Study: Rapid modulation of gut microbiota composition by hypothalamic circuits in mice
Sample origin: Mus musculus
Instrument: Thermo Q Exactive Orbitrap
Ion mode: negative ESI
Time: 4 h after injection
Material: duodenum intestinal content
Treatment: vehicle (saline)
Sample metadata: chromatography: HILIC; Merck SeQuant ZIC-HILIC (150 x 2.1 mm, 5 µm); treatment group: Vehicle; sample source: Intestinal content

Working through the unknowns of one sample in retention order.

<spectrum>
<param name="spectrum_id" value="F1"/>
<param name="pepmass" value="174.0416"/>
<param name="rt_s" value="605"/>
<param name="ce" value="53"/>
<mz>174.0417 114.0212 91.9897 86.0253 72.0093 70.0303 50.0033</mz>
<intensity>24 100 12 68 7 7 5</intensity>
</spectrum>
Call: Mass differences fit C2H4O2 to 114.0212. Small ions: 86.0253 C3H4NO2-, 72.0093 C2H2NO2-, 70.0303 C3H4NO-.

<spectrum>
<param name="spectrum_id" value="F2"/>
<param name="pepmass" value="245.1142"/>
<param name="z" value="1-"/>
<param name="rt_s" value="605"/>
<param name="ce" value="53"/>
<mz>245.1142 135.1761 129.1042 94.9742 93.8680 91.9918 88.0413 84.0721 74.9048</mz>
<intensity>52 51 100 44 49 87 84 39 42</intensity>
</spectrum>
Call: The ion is C10H17N2O5-. This scan alone may not settle the call.

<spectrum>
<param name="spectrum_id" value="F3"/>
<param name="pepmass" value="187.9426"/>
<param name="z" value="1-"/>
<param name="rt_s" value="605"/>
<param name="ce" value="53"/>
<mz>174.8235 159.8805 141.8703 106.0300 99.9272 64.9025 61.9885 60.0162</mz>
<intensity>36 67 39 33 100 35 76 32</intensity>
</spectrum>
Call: Reads as inorganic or metal-containing ion. (p = 0.80)

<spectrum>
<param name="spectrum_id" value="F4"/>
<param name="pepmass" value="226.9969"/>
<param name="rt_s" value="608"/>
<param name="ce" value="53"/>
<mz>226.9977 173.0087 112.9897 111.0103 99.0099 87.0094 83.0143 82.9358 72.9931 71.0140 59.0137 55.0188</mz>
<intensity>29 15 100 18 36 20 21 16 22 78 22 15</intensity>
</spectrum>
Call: Small ions: 83.0143 C4H3O2-, 72.9931 C2HO3-, 71.0140 C3H3O2-, 59.0137 C2H3O2-, 55.0188 C3H3O-.

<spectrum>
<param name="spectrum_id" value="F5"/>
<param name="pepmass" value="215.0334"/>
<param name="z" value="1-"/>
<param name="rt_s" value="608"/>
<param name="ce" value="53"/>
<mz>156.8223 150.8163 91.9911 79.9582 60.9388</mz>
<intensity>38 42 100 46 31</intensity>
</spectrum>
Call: Reads as inorganic or metal-containing ion. (p = 0.65)

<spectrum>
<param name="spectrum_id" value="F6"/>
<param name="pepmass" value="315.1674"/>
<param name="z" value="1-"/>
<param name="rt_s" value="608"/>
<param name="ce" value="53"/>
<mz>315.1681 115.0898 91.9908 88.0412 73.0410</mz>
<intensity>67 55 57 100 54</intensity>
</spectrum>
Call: C13H23N4O5-; most likely C13H24N4O5 as [M-H]-. No structure assigned. (p = 0.83).
Assigned peaks: 73.0410 = C2H5N2O-; 88.0412 = C3H6NO2-; 315.1681 = C13H23N4O5- (precursor)

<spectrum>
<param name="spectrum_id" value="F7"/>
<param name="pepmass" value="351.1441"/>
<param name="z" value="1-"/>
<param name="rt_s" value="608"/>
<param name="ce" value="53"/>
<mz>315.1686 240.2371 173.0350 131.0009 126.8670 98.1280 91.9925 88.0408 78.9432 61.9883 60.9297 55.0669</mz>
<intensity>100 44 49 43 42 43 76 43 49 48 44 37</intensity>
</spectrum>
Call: Best ion formula, uncertain: C13H24ClN4O5-. This scan alone may not settle the call. Much of the strong signal is not assigned to this ion.

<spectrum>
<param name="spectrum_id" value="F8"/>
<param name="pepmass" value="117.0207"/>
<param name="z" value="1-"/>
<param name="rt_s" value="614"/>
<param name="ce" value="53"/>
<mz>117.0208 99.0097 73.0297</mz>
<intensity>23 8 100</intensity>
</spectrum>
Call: Best ion formula, uncertain: C5HN4-. Another ion of the same compound would help confirm this.

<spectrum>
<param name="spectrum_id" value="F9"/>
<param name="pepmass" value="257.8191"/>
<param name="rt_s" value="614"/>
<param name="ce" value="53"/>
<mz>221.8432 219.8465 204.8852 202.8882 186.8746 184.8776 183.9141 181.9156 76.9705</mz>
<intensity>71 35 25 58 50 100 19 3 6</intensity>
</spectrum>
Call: Reads as inorganic or metal-containing ion. (p = 0.80)

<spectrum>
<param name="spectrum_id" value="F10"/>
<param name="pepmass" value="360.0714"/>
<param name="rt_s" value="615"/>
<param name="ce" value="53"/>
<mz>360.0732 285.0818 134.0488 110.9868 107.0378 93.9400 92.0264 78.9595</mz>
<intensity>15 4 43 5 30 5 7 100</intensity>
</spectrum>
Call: Tentatively COP(=O)(O)OCC1OC(n2cnc3c(N)ncnc32)C(O)C1O (C11H16N5O7P, [M-H]-). Class: Purine nucleotides. (p = 0.68).
Assigned peaks: 78.9595 = O3P-; 360.0732 = C11H15N5O7P- (precursor)
Ranked candidates for C11H16N5O7P [M-H]-: 0.68 COP(=O)(O)OCC1OC(n2cnc3c(N)ncnc32)C(O)C1O; 0.07 COP(=O)(O)OC1C(CO)OC(n2cnc3c(N)ncnc32)C1O; 0.03 2'-O-methyladenosine 5'-monophosphate, COC1C(O)C(COP(=O)(O)O)OC1n1cnc2c(N)ncnc21; 0.22 other

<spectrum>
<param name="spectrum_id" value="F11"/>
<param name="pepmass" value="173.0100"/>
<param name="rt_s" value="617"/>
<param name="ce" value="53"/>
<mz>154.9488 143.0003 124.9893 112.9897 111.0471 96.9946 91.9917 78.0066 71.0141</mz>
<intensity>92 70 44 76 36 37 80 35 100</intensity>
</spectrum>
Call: Best ion formula, uncertain: C6H5O6-.

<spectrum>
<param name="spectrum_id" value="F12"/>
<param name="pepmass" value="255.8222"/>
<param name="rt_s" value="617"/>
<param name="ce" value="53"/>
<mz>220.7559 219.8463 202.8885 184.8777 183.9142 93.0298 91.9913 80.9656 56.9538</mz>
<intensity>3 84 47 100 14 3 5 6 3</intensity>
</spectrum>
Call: Reads as inorganic or metal-containing ion. (p = 0.80)

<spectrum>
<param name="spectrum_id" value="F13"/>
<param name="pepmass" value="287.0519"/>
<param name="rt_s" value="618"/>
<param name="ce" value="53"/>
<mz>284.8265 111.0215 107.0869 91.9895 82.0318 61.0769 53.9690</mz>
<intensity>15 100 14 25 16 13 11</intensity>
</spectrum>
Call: Small ions: 61.0769 C2H9N2-.

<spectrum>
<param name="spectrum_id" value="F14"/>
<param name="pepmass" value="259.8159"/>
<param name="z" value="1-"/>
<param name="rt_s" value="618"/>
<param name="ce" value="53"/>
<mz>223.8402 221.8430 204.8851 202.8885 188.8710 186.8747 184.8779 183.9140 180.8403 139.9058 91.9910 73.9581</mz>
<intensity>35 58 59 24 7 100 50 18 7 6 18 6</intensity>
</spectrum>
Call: Reads as inorganic or metal-containing ion. (p = 0.80)

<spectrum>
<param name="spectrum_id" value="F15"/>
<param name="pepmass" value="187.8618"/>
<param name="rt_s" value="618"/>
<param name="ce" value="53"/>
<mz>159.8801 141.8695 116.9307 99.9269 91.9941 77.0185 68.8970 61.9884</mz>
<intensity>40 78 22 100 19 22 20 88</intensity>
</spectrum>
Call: Reads as inorganic or metal-containing ion. (p = 0.80) The spectrum may be mixed.

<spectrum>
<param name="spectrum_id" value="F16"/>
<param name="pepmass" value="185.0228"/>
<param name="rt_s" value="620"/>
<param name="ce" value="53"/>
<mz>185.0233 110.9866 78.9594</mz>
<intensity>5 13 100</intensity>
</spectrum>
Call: Reads as inorganic or metal-containing ion. (p = 0.80)

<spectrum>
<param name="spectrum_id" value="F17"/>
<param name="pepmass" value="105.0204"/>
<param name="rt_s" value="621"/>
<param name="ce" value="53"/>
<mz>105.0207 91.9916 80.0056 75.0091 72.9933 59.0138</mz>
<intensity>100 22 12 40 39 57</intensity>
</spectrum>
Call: Mass differences fit CH2O to 75.0091, CH4O to 72.9933. Small ions: 75.0091 C2H3O3-, 72.9933 C2HO3-, 59.0138 C2H3O2-.

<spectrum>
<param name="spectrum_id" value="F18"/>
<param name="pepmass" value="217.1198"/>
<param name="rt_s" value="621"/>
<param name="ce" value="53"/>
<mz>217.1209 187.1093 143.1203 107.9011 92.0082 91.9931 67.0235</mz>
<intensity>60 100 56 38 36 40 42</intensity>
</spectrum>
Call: Best ion formula, uncertain: C9H17N2O4-. This scan alone may not settle the call.

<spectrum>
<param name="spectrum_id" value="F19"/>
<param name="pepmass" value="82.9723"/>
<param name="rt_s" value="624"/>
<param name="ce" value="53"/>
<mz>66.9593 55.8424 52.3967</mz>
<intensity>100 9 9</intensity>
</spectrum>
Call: Reads as inorganic or metal-containing ion. This scan alone may not settle the call. (p = 0.78)
